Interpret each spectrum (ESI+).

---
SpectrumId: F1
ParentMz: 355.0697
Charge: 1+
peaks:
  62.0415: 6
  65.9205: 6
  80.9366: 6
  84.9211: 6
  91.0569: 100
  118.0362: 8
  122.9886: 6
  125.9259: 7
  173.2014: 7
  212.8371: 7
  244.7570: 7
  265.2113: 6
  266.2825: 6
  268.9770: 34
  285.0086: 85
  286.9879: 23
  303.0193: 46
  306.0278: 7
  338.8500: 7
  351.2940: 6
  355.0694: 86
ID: Reads as siloxane background ion. A better scan would help confirm this. Confidence 0.93. It comes off at 0.0 min.

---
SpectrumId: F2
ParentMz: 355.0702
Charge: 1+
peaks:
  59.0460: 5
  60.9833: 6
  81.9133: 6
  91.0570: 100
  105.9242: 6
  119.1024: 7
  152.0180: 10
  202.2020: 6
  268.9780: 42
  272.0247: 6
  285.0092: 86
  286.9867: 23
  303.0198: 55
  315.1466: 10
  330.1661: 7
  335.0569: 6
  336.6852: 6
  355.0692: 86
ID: Reads as siloxane background ion. A better scan would help confirm this. Confidence 0.93. It comes off at 0.5 min.

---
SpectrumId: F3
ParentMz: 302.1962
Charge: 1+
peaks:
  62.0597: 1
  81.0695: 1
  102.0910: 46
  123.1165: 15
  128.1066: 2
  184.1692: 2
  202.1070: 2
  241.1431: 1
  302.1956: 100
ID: Tentatively CC1(C)CC(OC(=O)CCC(=O)O)CC(C)(C)N1CCO (C15H27NO5, [M+H]+). Confidence 0.65. It comes off at 0.6 min.
Structure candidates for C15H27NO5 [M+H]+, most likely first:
- CC1(C)CC(OC(=O)CCC(=O)O)CC(C)(C)N1CCO: 65%
- CC1(C)CC(O)CC(C)(C)N1CCOC(=O)CCC(=O)O: 5%
- CCON1C(C)(C)CC(OC(=O)CCC(=O)O)CC1(C)C: 4%
- CC(O)N1C(C)(C)CC(OC(=O)CCC(=O)O)CC1(C)C: 3%
- something else: 23%

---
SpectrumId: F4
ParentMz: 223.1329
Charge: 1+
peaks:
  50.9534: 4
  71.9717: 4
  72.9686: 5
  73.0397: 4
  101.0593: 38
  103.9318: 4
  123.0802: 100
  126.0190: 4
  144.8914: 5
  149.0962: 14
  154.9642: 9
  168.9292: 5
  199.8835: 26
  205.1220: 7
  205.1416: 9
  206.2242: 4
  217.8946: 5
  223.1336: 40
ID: Ion C13H19O3+, likely [M+H]+ of C13H18O3; structure open. A better scan would help confirm this. Confidence 0.73. It comes off at 0.6 min.

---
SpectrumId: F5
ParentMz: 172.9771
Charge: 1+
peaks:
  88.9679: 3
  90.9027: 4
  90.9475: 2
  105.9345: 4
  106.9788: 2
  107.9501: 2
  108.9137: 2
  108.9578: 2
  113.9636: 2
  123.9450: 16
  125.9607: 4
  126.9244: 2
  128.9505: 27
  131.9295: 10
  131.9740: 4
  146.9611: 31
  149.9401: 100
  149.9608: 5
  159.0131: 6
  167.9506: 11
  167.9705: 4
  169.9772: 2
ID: Reads as inorganic or metal-containing ion. Confidence 0.80. It comes off at 0.7 min.

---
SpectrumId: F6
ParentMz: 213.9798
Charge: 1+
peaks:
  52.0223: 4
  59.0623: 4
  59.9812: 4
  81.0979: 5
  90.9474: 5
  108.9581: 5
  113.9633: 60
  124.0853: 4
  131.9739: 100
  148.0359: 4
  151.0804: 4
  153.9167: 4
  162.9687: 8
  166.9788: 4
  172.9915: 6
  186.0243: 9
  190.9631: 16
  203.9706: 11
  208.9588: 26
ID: Reads as inorganic or metal-containing ion. Confidence 0.80. It comes off at 0.9 min.

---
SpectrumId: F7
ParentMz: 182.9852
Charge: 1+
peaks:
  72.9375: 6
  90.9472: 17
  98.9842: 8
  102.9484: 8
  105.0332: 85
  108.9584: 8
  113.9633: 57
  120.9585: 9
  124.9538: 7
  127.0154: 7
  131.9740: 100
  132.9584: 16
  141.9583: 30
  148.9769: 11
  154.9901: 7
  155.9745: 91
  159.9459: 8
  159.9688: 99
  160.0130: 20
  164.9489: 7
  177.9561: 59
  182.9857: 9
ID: Reads as inorganic or metal-containing ion. Confidence 0.80. It comes off at 0.9 min.

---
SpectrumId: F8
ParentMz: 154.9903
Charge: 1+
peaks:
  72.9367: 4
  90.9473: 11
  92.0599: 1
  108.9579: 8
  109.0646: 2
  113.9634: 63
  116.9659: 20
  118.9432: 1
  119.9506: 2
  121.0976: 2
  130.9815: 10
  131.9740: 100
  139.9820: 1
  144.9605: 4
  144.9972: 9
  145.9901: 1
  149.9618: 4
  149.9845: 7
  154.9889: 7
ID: Reads as inorganic or metal-containing ion. Confidence 0.80. It comes off at 0.9 min.

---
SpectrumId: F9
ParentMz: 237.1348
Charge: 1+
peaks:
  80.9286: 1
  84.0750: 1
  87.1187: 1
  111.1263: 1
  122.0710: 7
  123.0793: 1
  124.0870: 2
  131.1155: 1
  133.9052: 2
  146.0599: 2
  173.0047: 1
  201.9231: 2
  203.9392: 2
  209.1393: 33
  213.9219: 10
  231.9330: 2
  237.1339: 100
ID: Losses from the precursor: CO to 209.1393. Best ion formula, uncertain: C11H17N4O2+. Another ion of the same compound would help confirm this. Confidence 0.56. It comes off at 0.9 min.

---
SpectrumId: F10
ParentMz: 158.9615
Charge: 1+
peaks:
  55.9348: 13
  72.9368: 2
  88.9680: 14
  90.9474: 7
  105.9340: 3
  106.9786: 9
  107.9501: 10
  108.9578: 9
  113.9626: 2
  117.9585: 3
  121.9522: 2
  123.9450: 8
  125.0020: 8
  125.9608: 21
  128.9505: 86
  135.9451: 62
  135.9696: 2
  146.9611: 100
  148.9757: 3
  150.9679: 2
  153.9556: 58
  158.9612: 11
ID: Reads as inorganic or metal-containing ion. Confidence 0.80. It comes off at 1.0 min.

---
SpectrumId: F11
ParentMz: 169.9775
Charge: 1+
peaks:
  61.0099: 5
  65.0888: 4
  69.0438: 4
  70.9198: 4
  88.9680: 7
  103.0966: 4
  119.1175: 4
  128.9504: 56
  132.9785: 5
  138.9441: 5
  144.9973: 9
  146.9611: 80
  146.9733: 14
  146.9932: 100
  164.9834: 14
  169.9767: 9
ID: Reads as inorganic or metal-containing ion. A better scan would help confirm this. Confidence 0.78. It comes off at 1.0 min.

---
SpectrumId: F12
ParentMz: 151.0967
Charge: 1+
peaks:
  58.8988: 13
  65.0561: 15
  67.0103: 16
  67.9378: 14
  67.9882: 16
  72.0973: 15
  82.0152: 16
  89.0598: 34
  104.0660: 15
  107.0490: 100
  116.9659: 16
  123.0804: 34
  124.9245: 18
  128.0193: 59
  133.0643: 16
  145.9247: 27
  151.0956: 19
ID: Best ion formula, uncertain: C6H15O4+. It comes off at 1.0 min.

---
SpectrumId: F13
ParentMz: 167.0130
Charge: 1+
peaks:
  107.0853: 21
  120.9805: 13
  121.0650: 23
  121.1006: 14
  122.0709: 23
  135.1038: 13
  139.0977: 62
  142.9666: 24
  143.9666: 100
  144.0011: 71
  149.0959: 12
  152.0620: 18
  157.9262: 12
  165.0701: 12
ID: Reads as inorganic or metal-containing ion. A better scan would help confirm this. Confidence 0.78. It comes off at 1.0 min.

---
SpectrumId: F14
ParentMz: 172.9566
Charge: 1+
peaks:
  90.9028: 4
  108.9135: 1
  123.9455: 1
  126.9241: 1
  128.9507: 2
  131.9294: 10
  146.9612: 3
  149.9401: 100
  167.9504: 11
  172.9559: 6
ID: Reads as inorganic or metal-containing ion. Confidence 0.80. It comes off at 1.1 min.

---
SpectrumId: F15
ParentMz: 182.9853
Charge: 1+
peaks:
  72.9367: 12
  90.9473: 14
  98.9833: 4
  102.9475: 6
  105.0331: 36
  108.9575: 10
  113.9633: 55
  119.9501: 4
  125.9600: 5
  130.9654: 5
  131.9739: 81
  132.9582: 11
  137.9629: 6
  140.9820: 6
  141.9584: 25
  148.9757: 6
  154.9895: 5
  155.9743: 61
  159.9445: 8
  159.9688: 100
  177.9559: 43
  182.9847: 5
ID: Reads as inorganic or metal-containing ion. Confidence 0.80. It comes off at 1.3 min.

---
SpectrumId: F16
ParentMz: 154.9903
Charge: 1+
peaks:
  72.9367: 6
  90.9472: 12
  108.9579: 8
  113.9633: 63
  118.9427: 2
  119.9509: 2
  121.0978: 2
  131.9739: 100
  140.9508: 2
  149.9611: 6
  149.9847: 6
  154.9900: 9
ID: Reads as inorganic or metal-containing ion. Confidence 0.80. It comes off at 1.4 min.

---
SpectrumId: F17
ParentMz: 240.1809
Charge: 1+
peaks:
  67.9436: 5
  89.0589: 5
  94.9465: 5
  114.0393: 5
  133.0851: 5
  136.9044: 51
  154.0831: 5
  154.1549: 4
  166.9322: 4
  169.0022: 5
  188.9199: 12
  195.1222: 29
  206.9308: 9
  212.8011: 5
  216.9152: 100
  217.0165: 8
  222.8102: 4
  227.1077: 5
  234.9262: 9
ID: Losses from the precursor: C2H7N to 195.1222. Ion formula C10H26NO5+; adduct and structure open. A better scan would help confirm this. Much of the strong signal is not assigned to this ion. It comes off at 1.4 min.

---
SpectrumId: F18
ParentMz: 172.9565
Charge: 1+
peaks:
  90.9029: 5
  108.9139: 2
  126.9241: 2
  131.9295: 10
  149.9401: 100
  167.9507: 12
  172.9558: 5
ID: Reads as inorganic or metal-containing ion. Confidence 0.80. It comes off at 1.5 min.

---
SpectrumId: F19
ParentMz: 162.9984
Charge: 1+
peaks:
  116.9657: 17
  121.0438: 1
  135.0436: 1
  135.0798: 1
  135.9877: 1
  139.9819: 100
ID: Reads as inorganic or metal-containing ion. Confidence 0.80. It comes off at 1.6 min.

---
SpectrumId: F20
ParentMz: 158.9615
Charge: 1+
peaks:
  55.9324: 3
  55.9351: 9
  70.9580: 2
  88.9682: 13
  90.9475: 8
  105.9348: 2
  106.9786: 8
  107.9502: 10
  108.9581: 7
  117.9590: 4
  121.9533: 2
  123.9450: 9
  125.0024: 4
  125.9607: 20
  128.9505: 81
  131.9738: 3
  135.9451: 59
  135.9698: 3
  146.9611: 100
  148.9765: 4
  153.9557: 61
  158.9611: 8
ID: Reads as inorganic or metal-containing ion. Confidence 0.80. It comes off at 1.8 min.

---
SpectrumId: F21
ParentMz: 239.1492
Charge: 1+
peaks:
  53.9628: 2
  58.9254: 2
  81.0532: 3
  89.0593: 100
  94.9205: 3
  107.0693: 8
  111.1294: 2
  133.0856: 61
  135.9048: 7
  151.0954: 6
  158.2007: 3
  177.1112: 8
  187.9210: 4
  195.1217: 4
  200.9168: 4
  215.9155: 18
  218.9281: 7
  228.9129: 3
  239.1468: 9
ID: Peaks explained: 133.0856 C6H13O3+, 107.0693 C4H11O3+, 89.0593 C4H9O2+. Tentatively pentaethylene glycol, OCCOCCOCCOCCOCCO (C10H22O6, [M+H]+). Likely class: Organooxygen compounds. Confidence 0.60. It comes off at 1.9 min.
Structure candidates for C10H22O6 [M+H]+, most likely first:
- pentaethylene glycol, OCCOCCOCCOCCOCCO: 60%
- something else: 40%

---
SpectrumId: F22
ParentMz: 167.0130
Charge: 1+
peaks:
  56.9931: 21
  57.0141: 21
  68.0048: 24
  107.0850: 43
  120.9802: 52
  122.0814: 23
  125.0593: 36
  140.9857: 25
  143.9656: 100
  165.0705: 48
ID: Reads as inorganic or metal-containing ion. A better scan would help confirm this. Confidence 0.78. It comes off at 1.9 min.

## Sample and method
Instrument: LTQ Orbitrap Elite
Run type: blank
Title: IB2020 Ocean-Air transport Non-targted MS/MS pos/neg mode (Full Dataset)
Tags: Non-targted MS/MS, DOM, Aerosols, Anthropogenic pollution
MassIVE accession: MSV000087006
